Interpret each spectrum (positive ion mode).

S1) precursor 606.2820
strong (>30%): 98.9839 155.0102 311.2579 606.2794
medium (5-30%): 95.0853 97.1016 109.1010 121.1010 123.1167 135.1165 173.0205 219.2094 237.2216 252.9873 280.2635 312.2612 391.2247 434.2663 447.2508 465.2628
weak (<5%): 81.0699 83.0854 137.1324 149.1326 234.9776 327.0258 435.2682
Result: By mass alone: 135.1165 C10H15+, 123.1167 C9H15+, 121.1010 C9H13+, 109.1010 C8H13+, 97.1016 C7H13+, 95.0853 C7H11+. Eluted at 10.6 min.

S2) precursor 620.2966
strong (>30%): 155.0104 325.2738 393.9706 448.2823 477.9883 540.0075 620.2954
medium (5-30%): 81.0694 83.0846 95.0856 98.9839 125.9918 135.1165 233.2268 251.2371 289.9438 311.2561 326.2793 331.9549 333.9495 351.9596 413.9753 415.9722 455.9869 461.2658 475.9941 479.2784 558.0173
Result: By mass alone: 135.1165 C10H15+, 95.0856 C7H11+, 81.0694 C6H9+. Eluted at 10.6 min.

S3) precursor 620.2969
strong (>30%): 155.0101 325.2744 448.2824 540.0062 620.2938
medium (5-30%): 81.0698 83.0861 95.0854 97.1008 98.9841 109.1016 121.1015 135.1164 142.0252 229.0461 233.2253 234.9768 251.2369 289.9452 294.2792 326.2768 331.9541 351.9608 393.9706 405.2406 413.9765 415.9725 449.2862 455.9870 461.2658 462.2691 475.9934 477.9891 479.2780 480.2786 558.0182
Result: By mass alone: 135.1164 C10H15+, 121.1015 C9H13+, 109.1016 C8H13+, 97.1008 C7H13+, 95.0854 C7H11+, 83.0861 C6H11+, 81.0698 C6H9+. Eluted at 10.6 min.

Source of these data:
Organism or sample type: Vibrio coralliilyticus
Mass spectrometer: impact II
Study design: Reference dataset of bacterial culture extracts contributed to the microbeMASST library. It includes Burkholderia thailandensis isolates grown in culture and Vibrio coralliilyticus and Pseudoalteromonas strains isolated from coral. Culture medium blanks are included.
Extract: fresh (wet) material
Material: bacterial culture from coral isolate
